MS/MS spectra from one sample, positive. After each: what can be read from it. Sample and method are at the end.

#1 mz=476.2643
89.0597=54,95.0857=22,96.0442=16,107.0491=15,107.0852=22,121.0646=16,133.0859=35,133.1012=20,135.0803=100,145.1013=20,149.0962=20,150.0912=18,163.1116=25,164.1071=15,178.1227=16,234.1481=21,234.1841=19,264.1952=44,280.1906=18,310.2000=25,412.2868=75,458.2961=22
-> Likely formula C26H37NO7 ([M+H]+, ion C26H38NO7+). This scan alone may not settle the call. RT 3.6 min.
Assigned peaks: m/z 95.0857 C7H11+; m/z 96.0442 C5H6NO+; m/z 107.0491 C7H7O+; m/z 107.0852 C8H11+; m/z 121.0646 C8H9O+; m/z 133.1012 C10H13+; m/z 135.0803 C9H11O+; m/z 145.1013 C11H13+; m/z 149.0962 C10H13O+; m/z 150.0912 C9H12NO+; m/z 163.1116 C11H15O+; m/z 164.1071 C10H14NO+; m/z 178.1227 C11H16NO+; m/z 234.1481 C14H20NO2+; m/z 234.1841 C15H24NO+; m/z 264.1952 C16H26NO2+; m/z 280.1906 C16H26NO3+; m/z 310.2000 C17H28NO4+

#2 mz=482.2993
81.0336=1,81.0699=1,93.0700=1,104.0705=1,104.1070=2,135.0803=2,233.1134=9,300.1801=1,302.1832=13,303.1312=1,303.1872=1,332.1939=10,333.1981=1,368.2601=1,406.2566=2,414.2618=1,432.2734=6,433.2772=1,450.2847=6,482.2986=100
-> Low-mass fragments fit 135.0803 C9H11O+, 104.1070 C5H14NO+, 104.0705 C4H10NO2+, 93.0700 C7H9+, 81.0699 C6H9+, 81.0336 C5H5O+. RT 3.6 min.

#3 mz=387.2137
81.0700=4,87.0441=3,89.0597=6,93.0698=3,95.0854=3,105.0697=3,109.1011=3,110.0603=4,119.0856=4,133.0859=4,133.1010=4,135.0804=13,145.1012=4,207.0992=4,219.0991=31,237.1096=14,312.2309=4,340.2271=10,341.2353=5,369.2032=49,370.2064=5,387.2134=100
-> Ion formula probably C21H32NaO5+. This scan alone may not settle the call. RT 3.7 min.
Assigned peaks: m/z 81.0700 C6H9+; m/z 87.0441 C4H7O2+; m/z 93.0698 C7H9+; m/z 95.0854 C7H11+; m/z 105.0697 C8H9+; m/z 109.1011 C8H13+; m/z 119.0856 C9H11+; m/z 133.1010 C10H13+; m/z 135.0804 C9H11O+; m/z 145.1012 C11H13+; m/z 207.0992 C10H16NaO3+; m/z 219.0991 C11H16NaO3+; m/z 237.1096 C11H18NaO4+; m/z 369.2032 C21H30NaO4+ (loss of H2O); m/z 387.2134 C21H32NaO5+ precursor

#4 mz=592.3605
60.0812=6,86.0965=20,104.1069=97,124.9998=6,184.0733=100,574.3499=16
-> Ion formula probably C29H55NO9P+. RT 3.7 min.
Assigned peaks: m/z 60.0812 C3H10N+; m/z 86.0965 C5H12N+; m/z 104.1069 C5H14NO+; m/z 124.9998 C2H6O4P+; m/z 184.0733 C5H15NO4P+; m/z 574.3499 C29H53NO8P+ (loss of H2O)

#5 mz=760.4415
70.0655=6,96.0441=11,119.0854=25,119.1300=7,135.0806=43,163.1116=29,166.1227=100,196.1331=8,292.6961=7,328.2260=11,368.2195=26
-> Low-mass fragments fit 166.1227 C10H16NO+, 163.1116 C11H15O+, 135.0806 C9H11O+, 119.0854 C9H11+, 96.0441 C5H6NO+, 70.0655 C4H8N+. RT 3.9 min.

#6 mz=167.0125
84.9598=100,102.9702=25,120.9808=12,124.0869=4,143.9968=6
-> Likely inorganic or metal-containing ion. RT 3.7 min.

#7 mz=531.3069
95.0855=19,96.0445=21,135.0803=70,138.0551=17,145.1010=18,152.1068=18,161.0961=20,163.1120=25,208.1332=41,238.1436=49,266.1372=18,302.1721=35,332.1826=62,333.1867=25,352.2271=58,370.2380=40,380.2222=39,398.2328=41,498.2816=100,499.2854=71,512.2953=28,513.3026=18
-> Low-mass fragments fit 163.1120 C11H15O+, 152.1068 C9H14NO+, 145.1010 C11H13+, 138.0551 C7H8NO2+, 135.0803 C9H11O+, 96.0445 C5H6NO+, 95.0855 C7H11+. RT 3.6 min.

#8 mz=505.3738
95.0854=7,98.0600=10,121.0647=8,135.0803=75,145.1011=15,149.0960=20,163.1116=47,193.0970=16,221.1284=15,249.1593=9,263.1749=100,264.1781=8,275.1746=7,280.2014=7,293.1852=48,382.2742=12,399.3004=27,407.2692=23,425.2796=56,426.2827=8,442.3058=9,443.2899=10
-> Ion formula probably C27H53O8+. This scan alone may not settle the call. Much of the strong signal is not assigned to this ion. RT 3.7 min.

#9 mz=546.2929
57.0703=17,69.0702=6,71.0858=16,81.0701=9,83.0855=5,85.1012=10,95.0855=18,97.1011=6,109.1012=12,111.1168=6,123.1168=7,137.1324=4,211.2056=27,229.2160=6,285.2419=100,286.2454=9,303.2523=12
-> A weak lead: SQMG 14:0, C23H44O11S, [M+NH4]+. RT 3.8 min.
Assigned peaks: m/z 57.0703 C4H9+; m/z 69.0702 C5H9+; m/z 71.0858 C5H11+; m/z 81.0701 C6H9+; m/z 83.0855 C6H11+; m/z 85.1012 C6H13+; m/z 95.0855 C7H11+; m/z 97.1011 C7H13+; m/z 109.1012 C8H13+; m/z 111.1168 C8H15+; m/z 123.1168 C9H15+; m/z 137.1324 C10H17+; m/z 211.2056 C14H27O+; m/z 229.2160 C14H29O2+; m/z 285.2419 C17H33O3+; m/z 303.2523 C17H35O4+

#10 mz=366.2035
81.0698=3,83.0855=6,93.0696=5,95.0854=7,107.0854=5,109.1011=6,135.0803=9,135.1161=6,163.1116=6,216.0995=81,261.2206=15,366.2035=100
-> Ion formula probably C21H29NNaO3+. RT 3.6 min.
Assigned peaks: m/z 81.0698 C6H9+; m/z 83.0855 C6H11+; m/z 93.0696 C7H9+; m/z 95.0854 C7H11+; m/z 107.0854 C8H11+; m/z 109.1011 C8H13+; m/z 135.0803 C9H11O+; m/z 135.1161 C10H15+; m/z 163.1116 C11H15O+; m/z 216.0995 C11H15NNaO2+; m/z 261.2206 C18H29O+; m/z 366.2035 C21H29NNaO3+ precursor

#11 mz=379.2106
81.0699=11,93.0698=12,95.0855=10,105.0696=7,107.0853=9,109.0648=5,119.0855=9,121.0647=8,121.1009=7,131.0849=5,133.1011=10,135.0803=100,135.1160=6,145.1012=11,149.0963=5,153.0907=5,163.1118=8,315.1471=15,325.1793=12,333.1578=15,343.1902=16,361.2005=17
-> Likely formula C21H30O6 ([M+H]+, ion C21H31O6+). RT 3.6 min.
Assigned peaks: m/z 81.0699 C6H9+; m/z 93.0698 C7H9+; m/z 95.0855 C7H11+; m/z 105.0696 C8H9+; m/z 107.0853 C8H11+; m/z 109.0648 C7H9O+; m/z 119.0855 C9H11+; m/z 121.0647 C8H9O+; m/z 121.1009 C9H13+; m/z 131.0849 C10H11+; m/z 133.1011 C10H13+; m/z 135.0803 C9H11O+; m/z 135.1160 C10H15+; m/z 145.1012 C11H13+; m/z 149.0963 C10H13O+; m/z 153.0907 C9H13O2+; m/z 163.1118 C11H15O+; m/z 325.1793 C21H25O3+ (loss of 3 H2O); m/z 343.1902 C21H27O4+ (loss of 2 H2O); m/z 361.2005 C21H29O5+ (loss of H2O)

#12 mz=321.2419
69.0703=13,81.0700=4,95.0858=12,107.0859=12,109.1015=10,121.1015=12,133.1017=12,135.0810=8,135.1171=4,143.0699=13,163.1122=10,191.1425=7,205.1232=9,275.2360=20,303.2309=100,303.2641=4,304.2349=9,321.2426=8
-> Tentatively 12,15-Epoxy-13,14-dimethyloctadeca-12,14,16-trienoic acid, CC=Cc1oc(CCCCCCCCCCC(=O)O)c(C)c1C or a related isomer (C20H32O3, [M+H]+). RT 3.7 min.
Assigned peaks: m/z 69.0703 C5H9+; m/z 81.0700 C6H9+; m/z 95.0858 C7H11+; m/z 107.0859 C8H11+; m/z 109.1015 C8H13+; m/z 121.1015 C9H13+; m/z 133.1017 C10H13+; m/z 135.0810 C9H11O+; m/z 135.1171 C10H15+; m/z 143.0699 C7H11O3+; m/z 163.1122 C11H15O+; m/z 191.1425 C13H19O+; m/z 205.1232 C13H17O2+; m/z 275.2360 C19H31O+ (loss of CH2O2); m/z 303.2309 C20H31O2+ (loss of H2O); m/z 321.2426 C20H33O3+ precursor
Structure candidates for C20H32O3 [M+H]+, most likely first: 54% 12,15-Epoxy-13,14-dimethyloctadeca-12,14,16-trienoic acid, CC=Cc1oc(CCCCCCCCCCC(=O)O)c(C)c1C; 6% 6-Oxocativic acid, CC1=CC(=O)C2C(C)(C)CCCC2(C)C1CCC(C)CC(=O)O; 40% none of these

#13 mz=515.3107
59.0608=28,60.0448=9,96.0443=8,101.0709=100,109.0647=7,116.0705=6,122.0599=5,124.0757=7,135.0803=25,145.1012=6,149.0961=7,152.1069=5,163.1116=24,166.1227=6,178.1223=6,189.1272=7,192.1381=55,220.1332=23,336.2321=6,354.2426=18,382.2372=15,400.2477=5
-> Ion formula probably C29H43N2O6+. RT 3.9 min.
Assigned peaks: m/z 59.0608 C2H7N2+; m/z 60.0448 C2H6NO+; m/z 96.0443 C5H6NO+; m/z 101.0709 C4H9N2O+; m/z 109.0647 C7H9O+; m/z 116.0705 C5H10NO2+; m/z 122.0599 C7H8NO+; m/z 124.0757 C7H10NO+; m/z 135.0803 C9H11O+; m/z 145.1012 C11H13+; m/z 149.0961 C10H13O+; m/z 152.1069 C9H14NO+; m/z 163.1116 C11H15O+; m/z 166.1227 C10H16NO+; m/z 178.1223 C11H16NO+; m/z 189.1272 C13H17O+; m/z 192.1381 C12H18NO+; m/z 220.1332 C13H18NO2+; m/z 336.2321 C23H30NO+; m/z 354.2426 C23H32NO2+; m/z 382.2372 C24H32NO3+; m/z 400.2477 C24H34NO4+

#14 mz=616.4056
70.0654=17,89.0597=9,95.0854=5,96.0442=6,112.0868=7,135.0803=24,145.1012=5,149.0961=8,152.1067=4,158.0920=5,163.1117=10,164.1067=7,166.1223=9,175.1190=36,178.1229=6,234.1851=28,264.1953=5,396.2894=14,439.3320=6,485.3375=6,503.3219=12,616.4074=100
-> Low-mass fragments fit 164.1067 C10H14NO+, 163.1117 C11H15O+, 158.0920 C6H12N3O2+, 149.0961 C10H13O+, 145.1012 C11H13+, 135.0803 C9H11O+, 112.0868 C5H10N3+, 96.0442 C5H6NO+, 95.0854 C7H11+, 89.0597 C4H9O2+, 70.0654 C4H8N+. Possible markers: 89.0597 (polyethylene glycol unit), 70.0654 (proline immonium). RT 3.6 min.

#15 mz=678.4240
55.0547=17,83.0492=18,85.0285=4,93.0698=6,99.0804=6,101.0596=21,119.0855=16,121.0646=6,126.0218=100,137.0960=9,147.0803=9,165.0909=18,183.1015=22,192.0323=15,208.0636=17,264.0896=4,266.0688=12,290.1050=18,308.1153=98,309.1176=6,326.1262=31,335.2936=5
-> Ion formula probably C34H64NO10S+. RT 3.8 min.
Assigned peaks: m/z 55.0547 C4H7+; m/z 83.0492 C5H7O+; m/z 85.0285 C4H5O2+; m/z 93.0698 C7H9+; m/z 99.0804 C6H11O+; m/z 101.0596 C5H9O2+; m/z 119.0855 C9H11+; m/z 121.0646 C8H9O+; m/z 126.0218 C2H8NO3S+; m/z 137.0960 C9H13O+; m/z 147.0803 C10H11O+; m/z 165.0909 C10H13O2+; m/z 183.1015 C10H15O3+; m/z 192.0323 C6H10NO4S+; m/z 208.0636 C7H14NO4S+; m/z 264.0896 C10H18NO5S+; m/z 266.0688 C9H16NO6S+; m/z 290.1050 C12H20NO5S+; m/z 308.1153 C12H22NO6S+; m/z 326.1262 C12H24NO7S+; m/z 335.2936 C22H39O2+

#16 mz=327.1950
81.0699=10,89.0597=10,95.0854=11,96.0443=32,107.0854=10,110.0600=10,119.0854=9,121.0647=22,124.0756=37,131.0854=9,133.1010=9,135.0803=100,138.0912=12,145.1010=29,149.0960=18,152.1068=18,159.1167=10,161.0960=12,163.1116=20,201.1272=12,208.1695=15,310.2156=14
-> Ion formula probably C21H27O3+. RT 3.8 min.
Assigned peaks: m/z 81.0699 C6H9+; m/z 95.0854 C7H11+; m/z 107.0854 C8H11+; m/z 119.0854 C9H11+; m/z 121.0647 C8H9O+; m/z 131.0854 C10H11+; m/z 133.1010 C10H13+; m/z 135.0803 C9H11O+; m/z 145.1010 C11H13+; m/z 149.0960 C10H13O+; m/z 159.1167 C12H15+; m/z 161.0960 C11H13O+; m/z 163.1116 C11H15O+; m/z 201.1272 C14H17O+
Structure candidates, most likely first: 14% CC(=O)C1CCC2C3CCC4=CC(=O)C=CC4(C)C3C(=O)CC12C as [M+H]+; 8% CC12C=CC(=O)C=C1C(CC=O)CC1C2CCC2(C)C(=O)CCC12 as [M+H]+; 7% 1,11-bis(furan-3-yl)-4,8-dimethylundeca-3,7-dien-6-one, CC(=CC(=O)CC(C)=CCCc1ccoc1)CCCc1ccoc1 as [M+H]+; 5% CC1CC2C(C(O)CC3(C)C(C(=O)O)CCC23)C2(C)C=CC(=O)C=C12 as [M+H-H2O]+; 4% 1,11-bis(furan-3-yl)-4,8-dimethylundeca-3,8-dien-6-one, CC(=CCCc1ccoc1)CC(=O)CC(C)=CCCc1ccoc1 as [M+H]+; 62% none of these

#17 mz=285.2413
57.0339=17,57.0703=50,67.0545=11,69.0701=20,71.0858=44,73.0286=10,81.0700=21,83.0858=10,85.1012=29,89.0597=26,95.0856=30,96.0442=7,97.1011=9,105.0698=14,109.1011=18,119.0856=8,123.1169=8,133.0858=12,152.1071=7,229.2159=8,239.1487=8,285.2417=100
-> Ion formula probably C17H33O3+. RT 3.8 min.
Assigned peaks: m/z 57.0339 C3H5O+; m/z 57.0703 C4H9+; m/z 67.0545 C5H7+; m/z 69.0701 C5H9+; m/z 71.0858 C5H11+; m/z 73.0286 C3H5O2+; m/z 81.0700 C6H9+; m/z 83.0858 C6H11+; m/z 85.1012 C6H13+; m/z 95.0856 C7H11+; m/z 97.1011 C7H13+; m/z 105.0698 C8H9+; m/z 109.1011 C8H13+; m/z 119.0856 C9H11+; m/z 123.1169 C9H15+; m/z 229.2159 C14H29O2+ (loss of C3H4O); m/z 285.2417 C17H33O3+ precursor

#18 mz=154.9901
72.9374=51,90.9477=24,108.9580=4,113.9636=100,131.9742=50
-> Likely inorganic or metal-containing ion. RT 3.6 min.

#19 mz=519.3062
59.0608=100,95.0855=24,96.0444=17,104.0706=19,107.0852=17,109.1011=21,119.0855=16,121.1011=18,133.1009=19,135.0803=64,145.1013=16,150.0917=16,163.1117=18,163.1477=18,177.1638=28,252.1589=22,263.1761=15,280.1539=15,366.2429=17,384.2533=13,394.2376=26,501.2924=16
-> Candidate ion formulas, none certain: C28H43N2O7+ (96% of fragment height). The first would be C28H42N2O7 as [M+H]+. Under C28H43N2O7+: fragments: 394.2376 C25H32NO3+, 384.2533 C24H34NO3+, 366.2429 C24H32NO2+, 280.1539 C15H22NO4+, 263.1761 C15H23N2O2+, 252.1589 C14H22NO3+, 177.1638 C13H21+, 163.1477 C12H19+, 163.1117 C11H15O+, 150.0917 C9H12NO+, 145.1013 C11H13+, 135.0803 C9H11O+, 133.1009 C10H13+, 121.1011 C9H13+, 119.0855 C9H11+, 109.1011 C8H13+, 107.0852 C8H11+, 104.0706 C4H10NO2+, 96.0444 C5H6NO+, 95.0855 C7H11+, 59.0608 C2H7N2+. RT 3.7 min.

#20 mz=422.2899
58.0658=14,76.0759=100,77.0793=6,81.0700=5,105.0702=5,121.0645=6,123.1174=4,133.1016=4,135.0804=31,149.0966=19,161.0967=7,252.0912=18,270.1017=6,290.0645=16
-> Ion formula probably C24H40NO5+. RT 3.8 min.
Assigned peaks: m/z 58.0658 C3H8N+; m/z 76.0759 C3H10NO+; m/z 81.0700 C6H9+; m/z 105.0702 C8H9+; m/z 121.0645 C8H9O+; m/z 123.1174 C9H15+; m/z 133.1016 C10H13+; m/z 135.0804 C9H11O+; m/z 149.0966 C10H13O+; m/z 161.0967 C11H13O+
Structure candidates for C24H39NO5 [M+H]+, most likely first: 10% CC1C(=CC(=O)N(C)CCO)CCC2C3(C)CCC(O)C(C)(C)C3C(=O)C(O)C12C; 5% COC(=O)C1(C)C(O)CCC2(C)C3CCC(=CC(=O)N(C)CCO)C(C)C3CCC21; 3% Erythrophleine, CNCCOC(=O)C=C1CCC2C(C(O)CC3C(C)(C(=O)OC)CCCC23C)C1C; 82% none of these

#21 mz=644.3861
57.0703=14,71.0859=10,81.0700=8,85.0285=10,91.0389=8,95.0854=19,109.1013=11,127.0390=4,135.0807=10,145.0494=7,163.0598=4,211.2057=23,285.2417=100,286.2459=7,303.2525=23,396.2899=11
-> Ion formula probably C29H58NO14+. RT 3.8 min.
Assigned peaks: m/z 57.0703 C4H9+; m/z 71.0859 C5H11+; m/z 81.0700 C6H9+; m/z 85.0285 C4H5O2+; m/z 91.0389 C3H7O3+; m/z 95.0854 C7H11+; m/z 109.1013 C8H13+; m/z 127.0390 C6H7O3+; m/z 135.0807 C9H11O+; m/z 145.0494 C6H9O4+; m/z 163.0598 C6H11O5+; m/z 211.2057 C14H27O+; m/z 285.2417 C17H33O3+; m/z 303.2525 C17H35O4+

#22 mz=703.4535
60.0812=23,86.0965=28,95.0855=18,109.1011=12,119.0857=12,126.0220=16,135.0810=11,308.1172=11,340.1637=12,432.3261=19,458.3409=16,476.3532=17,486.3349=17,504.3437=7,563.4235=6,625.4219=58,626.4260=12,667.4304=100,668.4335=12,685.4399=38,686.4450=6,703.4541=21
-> Low-mass fragments fit 135.0810 C9H11O+, 119.0857 C9H11+, 109.1011 C8H13+, 95.0855 C7H11+, 86.0965 C5H12N+, 60.0812 C3H10N+. Possible markers: 86.0965 (leucine or isoleucine immonium). RT 3.8 min.

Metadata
Source given for the study: environmental samples
Instrument: Q Exactive
Preparation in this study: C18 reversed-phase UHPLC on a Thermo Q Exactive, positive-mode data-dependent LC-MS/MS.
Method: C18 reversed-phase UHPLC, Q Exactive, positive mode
Data set: EMP 500 Metabolomics
Repository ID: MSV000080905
